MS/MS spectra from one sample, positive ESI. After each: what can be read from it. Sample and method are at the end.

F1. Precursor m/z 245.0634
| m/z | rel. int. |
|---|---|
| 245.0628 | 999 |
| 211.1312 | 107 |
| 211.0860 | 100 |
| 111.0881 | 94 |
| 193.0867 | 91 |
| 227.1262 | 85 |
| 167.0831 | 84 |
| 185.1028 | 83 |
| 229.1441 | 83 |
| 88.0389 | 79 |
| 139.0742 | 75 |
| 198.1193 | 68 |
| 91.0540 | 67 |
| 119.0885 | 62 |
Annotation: Low-mass fragments fit 91.0540 C7H7+, 88.0389 C3H6NO2+. Possible markers: 91.0540 (benzyl or tropylium). No formula scored well. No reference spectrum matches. RT 56 s.

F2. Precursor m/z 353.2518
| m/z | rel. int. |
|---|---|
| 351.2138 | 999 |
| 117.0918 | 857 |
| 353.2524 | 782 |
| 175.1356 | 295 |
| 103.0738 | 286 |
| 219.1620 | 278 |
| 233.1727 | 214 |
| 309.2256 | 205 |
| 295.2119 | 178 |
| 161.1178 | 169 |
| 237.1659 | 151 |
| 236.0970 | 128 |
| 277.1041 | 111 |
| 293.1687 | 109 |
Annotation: Best ion formula, uncertain: C17H37O7+. This scan alone may not settle the call. RT 211 s.

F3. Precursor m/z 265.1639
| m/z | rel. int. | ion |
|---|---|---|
| 131.0703 | 999 | C6H11O3+ |
| 265.1634 | 370 | C12H25O6+ precursor |
| 249.1097 | 216 |  |
| 103.0763 | 165 | C5H11O2+ |
| 249.1454 | 130 |  |
| 117.0895 | 110 |  |
| 132.0733 | 99 |  |
| 219.1622 | 79 |  |
| 189.1145 | 77 |  |
| 135.0997 | 54 |  |
| 125.0625 | 44 |  |
| 246.1495 | 44 |  |
| 149.0786 | 40 |  |
| 203.0706 | 40 |  |
Annotation: Likely formula C12H24O6 ([M+H]+, ion C12H25O6+). This scan alone may not settle the call. RT 183 s.
Candidates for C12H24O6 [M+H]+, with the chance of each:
18-Crown-6, C1COCCOCCOCCOCCOCCO1 34%
2-[2-(2-hydroxypropoxy)propoxy]propyl 2-hydroxypropanoate, CC(O)COC(C)COC(C)COC(=O)C(C)O 3%
not listed 63%

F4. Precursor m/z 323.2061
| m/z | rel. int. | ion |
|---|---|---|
| 131.0704 | 999 | C6H11O3+ |
| 323.2037 | 164 | C15H31O7+ precursor |
| 117.0913 | 122 | C6H13O2+ |
| 309.2251 | 109 |  |
| 103.0756 | 93 | C5H11O2+ |
| 189.1146 | 77 |  |
| 175.1354 | 72 |  |
| 132.0719 | 68 |  |
| 247.1518 | 30 |  |
| 193.1407 | 26 |  |
| 307.2152 | 24 |  |
| 99.0807 | 23 |  |
| 135.1039 | 20 |  |
| 115.0735 | 20 |  |
Annotation: Best ion formula, uncertain: C15H31O7+. Another ion of the same compound would help confirm this. RT 205 s.

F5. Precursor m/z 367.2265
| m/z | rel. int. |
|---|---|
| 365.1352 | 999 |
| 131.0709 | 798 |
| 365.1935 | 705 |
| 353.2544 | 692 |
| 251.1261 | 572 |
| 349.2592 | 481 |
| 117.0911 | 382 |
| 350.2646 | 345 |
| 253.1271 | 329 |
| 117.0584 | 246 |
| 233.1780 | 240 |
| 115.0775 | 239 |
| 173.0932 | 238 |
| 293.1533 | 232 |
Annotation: Low-mass fragments fit 131.0709 C6H11O3+. No formula scored well. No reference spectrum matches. RT 212 s.

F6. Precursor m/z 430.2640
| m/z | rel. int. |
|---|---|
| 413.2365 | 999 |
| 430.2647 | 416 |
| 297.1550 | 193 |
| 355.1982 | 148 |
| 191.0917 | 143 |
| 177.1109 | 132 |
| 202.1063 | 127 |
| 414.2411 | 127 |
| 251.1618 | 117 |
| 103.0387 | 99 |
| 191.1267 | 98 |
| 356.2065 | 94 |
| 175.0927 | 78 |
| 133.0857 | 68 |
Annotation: Precursor loses NH3 to 413.2365. Low-mass fragments fit 103.0387 C4H7O3+. No formula scored well. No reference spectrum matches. RT 181 s.

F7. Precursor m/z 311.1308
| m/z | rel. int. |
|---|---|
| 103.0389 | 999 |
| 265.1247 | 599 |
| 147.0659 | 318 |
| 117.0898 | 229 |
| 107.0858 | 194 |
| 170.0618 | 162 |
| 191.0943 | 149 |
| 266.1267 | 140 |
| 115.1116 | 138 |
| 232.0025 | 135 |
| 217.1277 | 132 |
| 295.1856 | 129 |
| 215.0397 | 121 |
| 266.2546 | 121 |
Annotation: Precursor loses CH2O2 to 265.1247. Low-mass fragments fit 107.0858 C8H11+, 103.0389 C4H7O3+. No formula scored well. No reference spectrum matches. RT 121 s.

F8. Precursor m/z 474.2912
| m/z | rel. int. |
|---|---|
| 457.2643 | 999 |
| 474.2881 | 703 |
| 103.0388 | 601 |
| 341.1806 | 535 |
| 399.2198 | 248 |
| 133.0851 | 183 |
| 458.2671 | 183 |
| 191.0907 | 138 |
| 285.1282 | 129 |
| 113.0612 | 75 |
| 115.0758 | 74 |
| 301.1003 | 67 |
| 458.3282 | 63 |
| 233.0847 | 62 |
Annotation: Precursor loses NH3 to 457.2643. Low-mass fragments fit 103.0388 C4H7O3+. No formula scored well. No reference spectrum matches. RT 187 s.

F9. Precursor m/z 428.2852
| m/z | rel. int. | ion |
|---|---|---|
| 411.2561 | 999 | C19H39O9+ (NH3 lost) |
| 103.0380 | 327 | C4H7O3+ |
| 428.2883 | 309 | C19H42NO9+ precursor |
| 117.0920 | 259 | C6H13O2+ |
| 412.2641 | 195 |  |
| 117.0538 | 189 | C5H9O3+ |
| 175.1339 | 185 |  |
| 237.1337 | 150 | C10H21O6+ |
| 233.1754 | 147 | C12H25O4+ |
| 295.1763 | 91 | C13H27O7+ |
| 121.0519 | 57 |  |
| 133.0861 | 56 | C6H13O3+ |
| 426.1892 | 53 |  |
| 161.1218 | 52 |  |
Annotation: Likely formula C19H38O9 ([M+NH4]+, ion C19H42NO9+). RT 224 s.

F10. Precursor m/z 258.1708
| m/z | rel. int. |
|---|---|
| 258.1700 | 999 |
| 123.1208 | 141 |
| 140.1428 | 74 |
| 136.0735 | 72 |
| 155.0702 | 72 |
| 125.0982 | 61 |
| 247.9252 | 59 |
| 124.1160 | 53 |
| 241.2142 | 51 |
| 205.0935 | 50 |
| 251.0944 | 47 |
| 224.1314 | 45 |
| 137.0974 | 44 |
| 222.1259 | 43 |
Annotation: Low-mass fragments fit 140.1428 C9H18N+. No formula scored well. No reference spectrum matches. RT 98 s.

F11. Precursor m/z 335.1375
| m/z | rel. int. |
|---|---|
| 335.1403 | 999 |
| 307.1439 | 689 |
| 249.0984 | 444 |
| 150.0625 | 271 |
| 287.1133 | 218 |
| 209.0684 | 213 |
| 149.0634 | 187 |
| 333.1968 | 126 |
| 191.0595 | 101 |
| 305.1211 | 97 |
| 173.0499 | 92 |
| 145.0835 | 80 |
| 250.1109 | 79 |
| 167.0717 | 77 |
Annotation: Precursor loses CO to 307.1439. No formula scored well. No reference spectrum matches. RT 178 s.

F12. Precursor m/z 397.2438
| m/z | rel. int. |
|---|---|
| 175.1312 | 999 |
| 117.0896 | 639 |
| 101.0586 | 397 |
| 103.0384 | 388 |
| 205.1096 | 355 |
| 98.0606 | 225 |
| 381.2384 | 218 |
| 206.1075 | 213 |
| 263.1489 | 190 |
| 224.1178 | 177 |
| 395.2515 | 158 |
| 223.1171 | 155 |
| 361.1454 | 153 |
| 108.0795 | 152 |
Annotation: Best ion formula, uncertain: C18H37O9+. This scan alone may not settle the call. RT 206 s.

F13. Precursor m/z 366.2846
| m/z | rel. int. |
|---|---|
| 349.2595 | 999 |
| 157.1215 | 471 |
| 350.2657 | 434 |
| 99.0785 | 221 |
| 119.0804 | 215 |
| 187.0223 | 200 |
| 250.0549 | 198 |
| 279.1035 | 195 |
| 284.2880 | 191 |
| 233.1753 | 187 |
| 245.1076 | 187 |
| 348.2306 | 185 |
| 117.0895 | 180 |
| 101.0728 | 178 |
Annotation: Precursor loses NH3 to 349.2595. Candidate ion formulas, none certain: C18H40NO6+ (38% of fragment height). If C18H40NO6+: main product ions: 349.2595 C18H37O6+, 233.1753 C12H25O4+, 157.1215 C9H17O2+. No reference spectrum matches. RT 59 s.

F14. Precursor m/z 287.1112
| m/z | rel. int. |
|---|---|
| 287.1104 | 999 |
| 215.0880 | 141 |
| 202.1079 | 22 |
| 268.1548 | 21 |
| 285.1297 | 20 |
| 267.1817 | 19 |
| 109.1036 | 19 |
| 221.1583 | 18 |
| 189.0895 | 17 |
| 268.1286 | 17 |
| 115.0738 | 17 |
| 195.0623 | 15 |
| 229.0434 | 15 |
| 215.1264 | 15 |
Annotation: No formula scored well. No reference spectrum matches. RT 161 s.

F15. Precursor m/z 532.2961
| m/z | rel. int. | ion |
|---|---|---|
| 532.2964 | 999 | C22H46NO13+ precursor |
| 103.0388 | 561 | C4H7O3+ |
| 469.2658 | 166 | C21H41O11+ (CH5NO2 lost) |
| 133.0847 | 106 | C6H13O3+ |
| 147.0656 | 91 | C6H11O4+ |
| 439.2532 | 85 | C20H39O10+ (C2H7NO3 lost) |
| 191.0909 | 70 | C8H15O5+ |
| 177.1121 | 64 | C8H17O4+ |
| 411.2214 | 49 | C18H35O10+ |
| 175.0967 | 48 | C8H15O4+ |
| 131.0693 | 47 | C6H11O3+ |
| 515.2672 | 47 | C22H43O13+ (NH3 lost) |
| 385.2052 | 43 | C16H33O10+ |
| 497.2564 | 43 | C22H41O12+ (H2O + NH3 lost) |
Annotation: Best ion formula, uncertain: C22H46NO13+. This spectrum alone may not be enough to confirm it. RT 185 s.
Candidates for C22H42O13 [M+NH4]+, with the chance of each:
O=C(O)CCC(=O)OCCOCCOCCOCCOCCOCCOCCOCCOCCO (in silico) 7%
O=C(O)CCOCCOCCOCCOCCOCCOCCOCCOCCOCCC(=O)O 5%
not listed 88%

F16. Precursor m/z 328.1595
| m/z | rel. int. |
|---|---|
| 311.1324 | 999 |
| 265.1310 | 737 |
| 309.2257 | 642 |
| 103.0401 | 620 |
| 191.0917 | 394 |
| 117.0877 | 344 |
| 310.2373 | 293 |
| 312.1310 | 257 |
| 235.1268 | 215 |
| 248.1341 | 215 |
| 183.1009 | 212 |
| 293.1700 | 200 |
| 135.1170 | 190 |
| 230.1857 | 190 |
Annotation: Precursor loses NH3 to 311.1324. Low-mass fragments fit 135.1170 C10H15+. No formula scored well. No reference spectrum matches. RT 67 s.

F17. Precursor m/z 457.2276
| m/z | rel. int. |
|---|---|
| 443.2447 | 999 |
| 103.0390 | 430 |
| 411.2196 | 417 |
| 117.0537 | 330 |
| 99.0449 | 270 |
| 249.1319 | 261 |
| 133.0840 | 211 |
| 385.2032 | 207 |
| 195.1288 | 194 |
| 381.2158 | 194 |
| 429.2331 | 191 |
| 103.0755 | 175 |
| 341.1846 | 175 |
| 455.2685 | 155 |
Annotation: Precursor loses CO to 429.2331, CH2O2 to 411.2196. Low-mass fragments fit 117.0537 C5H9O3+, 103.0390 C4H7O3+, 99.0449 C5H7O2+. No formula scored well. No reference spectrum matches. RT 172 s.

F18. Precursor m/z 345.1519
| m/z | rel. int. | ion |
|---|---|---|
| 345.1525 | 999 | C14H26NaO8+ precursor |
| 273.1308 | 197 | C11H22NaO6+ (C3H4O2 lost) |
| 163.0748 | 39 | C10H11O2+ |
| 177.0887 | 32 | C9H14NaO2+ |
| 274.1338 | 28 |  |
| 287.1465 | 17 |  |
| 343.2189 | 17 |  |
| 309.2074 | 17 |  |
| 174.0767 | 16 |  |
| 343.1829 | 14 |  |
| 164.0778 | 13 |  |
| 106.0372 | 12 |  |
| 223.1334 | 11 | C13H19O3+ |
| 177.1134 | 8 |  |
Annotation: Likely formula C14H26O8 ([M+Na]+, ion C14H26NaO8+). This scan alone may not settle the call. RT 195 s.

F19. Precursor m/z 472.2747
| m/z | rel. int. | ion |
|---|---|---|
| 131.0719 | 999 | C9H9N+• |
| 103.0396 | 760 | C4H7O3+ |
| 472.2775 | 610 | C21H38N5O7+ precursor |
| 455.2464 | 527 | C21H35N4O7+ (NH3 lost) |
| 117.0915 | 419 | C6H13O2+ |
| 189.1133 | 310 |  |
| 103.0755 | 307 | C5H11O2+ |
| 177.1109 | 252 |  |
| 147.0656 | 249 |  |
| 133.0852 | 239 | C6H13O3+ |
| 267.1484 | 221 |  |
| 235.1186 | 189 |  |
| 147.1000 | 168 |  |
| 325.1859 | 159 | C15H25N4O4+ |
Annotation: Best ion formula, uncertain: C21H38N5O7+. This spectrum alone may not be enough to confirm it. RT 214 s.

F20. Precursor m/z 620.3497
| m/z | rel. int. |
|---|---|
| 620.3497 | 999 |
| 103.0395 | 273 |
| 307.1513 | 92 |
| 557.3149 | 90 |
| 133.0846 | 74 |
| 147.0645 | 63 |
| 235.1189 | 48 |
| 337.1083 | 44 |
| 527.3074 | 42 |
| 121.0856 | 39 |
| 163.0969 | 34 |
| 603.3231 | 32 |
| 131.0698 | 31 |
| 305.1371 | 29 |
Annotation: Precursor loses NH3 to 603.3231. Low-mass fragments fit 121.0856 C5H13O3+, 103.0395 C4H7O3+. No formula scored well. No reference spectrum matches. RT 195 s.

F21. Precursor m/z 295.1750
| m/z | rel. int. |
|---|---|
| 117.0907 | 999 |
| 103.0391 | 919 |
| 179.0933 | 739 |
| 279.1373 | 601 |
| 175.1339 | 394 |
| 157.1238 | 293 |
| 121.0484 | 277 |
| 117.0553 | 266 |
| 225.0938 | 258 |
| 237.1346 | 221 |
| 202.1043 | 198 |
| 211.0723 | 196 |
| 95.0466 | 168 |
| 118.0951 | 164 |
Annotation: Low-mass fragments fit 103.0391 C4H7O3+. No formula scored well. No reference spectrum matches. RT 172 s.

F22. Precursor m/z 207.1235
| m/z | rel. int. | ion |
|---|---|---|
| 131.0703 | 999 | C6H11O3+ (C3H8O2 lost) |
| 103.0741 | 158 | C5H11O2+ |
| 117.0926 | 118 |  |
| 132.0728 | 104 |  |
| 161.1201 | 99 |  |
| 96.0917 | 57 |  |
| 148.0845 | 56 |  |
| 88.0448 | 55 |  |
| 98.0624 | 53 |  |
| 131.1142 | 51 |  |
| 188.9691 | 49 |  |
| 190.1236 | 46 |  |
| 133.0699 | 46 |  |
| 189.0612 | 44 |  |
Annotation: Best ion formula, uncertain: C9H19O5+. Another ion of the same compound would help confirm this. RT 136 s.

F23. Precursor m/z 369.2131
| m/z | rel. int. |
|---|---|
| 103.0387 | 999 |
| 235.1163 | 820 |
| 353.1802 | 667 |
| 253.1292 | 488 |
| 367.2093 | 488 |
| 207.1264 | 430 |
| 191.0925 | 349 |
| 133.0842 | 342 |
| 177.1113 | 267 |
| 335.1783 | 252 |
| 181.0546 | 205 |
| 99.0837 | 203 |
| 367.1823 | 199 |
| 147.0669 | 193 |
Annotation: Low-mass fragments fit 103.0387 C4H7O3+. No formula scored well. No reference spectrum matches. RT 174 s.

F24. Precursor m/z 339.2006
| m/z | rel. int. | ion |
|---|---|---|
| 117.0914 | 999 | C6H13O2+ |
| 337.1021 | 874 |  |
| 103.0390 | 489 | C4H7O3+ |
| 147.0683 | 440 |  |
| 223.1211 | 355 |  |
| 175.1333 | 341 |  |
| 165.0820 | 320 |  |
| 205.1071 | 285 | C9H17O5+ |
| 281.1612 | 278 | C12H25O7+ (C3H6O lost) |
| 119.0692 | 253 | C5H11O3+ |
| 176.1427 | 173 |  |
| 198.0437 | 144 |  |
| 181.0454 | 125 |  |
| 311.1431 | 123 |  |
Annotation: Likely formula C15H30O8 ([M+H]+, ion C15H31O8+). This scan alone may not settle the call. RT 179 s.

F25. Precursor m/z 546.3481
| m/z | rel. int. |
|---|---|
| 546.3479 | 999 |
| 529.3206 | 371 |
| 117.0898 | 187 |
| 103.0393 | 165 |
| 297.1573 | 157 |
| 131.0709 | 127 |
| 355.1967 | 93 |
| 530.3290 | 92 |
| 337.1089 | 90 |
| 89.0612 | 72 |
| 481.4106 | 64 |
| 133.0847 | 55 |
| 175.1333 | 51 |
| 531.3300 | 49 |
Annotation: Precursor loses NH3 to 529.3206. Low-mass fragments fit 131.0709 C6H11O3+, 103.0393 C4H7O3+. No formula scored well. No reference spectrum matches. RT 220 s.

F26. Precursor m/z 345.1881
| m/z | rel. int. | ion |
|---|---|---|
| 345.1873 | 999 | C15H30NaO7+ precursor |
| 273.1681 | 273 |  |
| 343.1731 | 139 |  |
| 271.1539 | 54 | C14H23O5+ (CH7NaO2 lost) |
| 274.1712 | 40 |  |
| 163.0755 | 34 | C10H11O2+ |
| 272.1561 | 16 |  |
| 164.0771 | 14 |  |
| 143.1079 | 8 |  |
| 293.2102 | 8 |  |
| 311.2205 | 7 |  |
| 107.0862 | 7 |  |
| 105.0349 | 6 |  |
| 125.0595 | 6 |  |
Annotation: Tentatively CCCCOCCOCCOCCOCCOCCC(=O)O or a related isomer (C15H30O7, [M+Na]+). RT 213 s.
Candidates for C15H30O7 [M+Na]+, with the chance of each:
CCCCOCCOCCOCCOCCOCCC(=O)O 41%
not listed 59%

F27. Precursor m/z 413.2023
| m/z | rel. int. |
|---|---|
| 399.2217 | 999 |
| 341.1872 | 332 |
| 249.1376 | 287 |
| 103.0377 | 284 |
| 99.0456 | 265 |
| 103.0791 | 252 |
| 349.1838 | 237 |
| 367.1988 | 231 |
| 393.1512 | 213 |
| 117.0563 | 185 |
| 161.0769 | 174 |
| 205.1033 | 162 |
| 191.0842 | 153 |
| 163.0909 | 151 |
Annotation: Best ion formula, uncertain: C17H33O11+. Another ion of the same compound would help confirm this. Much of the strong signal is not assigned to this ion. RT 164 s.

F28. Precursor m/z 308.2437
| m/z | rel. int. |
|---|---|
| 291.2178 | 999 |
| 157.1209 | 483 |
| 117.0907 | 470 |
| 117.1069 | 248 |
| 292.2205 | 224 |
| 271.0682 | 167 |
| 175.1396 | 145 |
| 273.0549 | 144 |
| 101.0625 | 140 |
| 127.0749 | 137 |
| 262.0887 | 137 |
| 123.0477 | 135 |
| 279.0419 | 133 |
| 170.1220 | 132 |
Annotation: Best ion formula, uncertain: C15H34NO5+. Much of the strong signal is not assigned to this ion. RT 60 s.

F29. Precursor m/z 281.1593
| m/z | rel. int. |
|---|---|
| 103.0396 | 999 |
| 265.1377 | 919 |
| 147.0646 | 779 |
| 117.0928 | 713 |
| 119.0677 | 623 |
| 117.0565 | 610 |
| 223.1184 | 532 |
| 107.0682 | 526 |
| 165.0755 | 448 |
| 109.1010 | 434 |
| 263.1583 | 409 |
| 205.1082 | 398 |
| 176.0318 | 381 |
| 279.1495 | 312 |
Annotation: Ion formula C12H25O7+; adduct and structure open. This scan alone may not settle the call. Much of the strong signal is not assigned to this ion. RT 150 s.

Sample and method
Mass spectrometer: maXis
Study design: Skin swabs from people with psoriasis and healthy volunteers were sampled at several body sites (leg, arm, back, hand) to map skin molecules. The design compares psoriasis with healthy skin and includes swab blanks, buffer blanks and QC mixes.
Run type: blank
Dataset: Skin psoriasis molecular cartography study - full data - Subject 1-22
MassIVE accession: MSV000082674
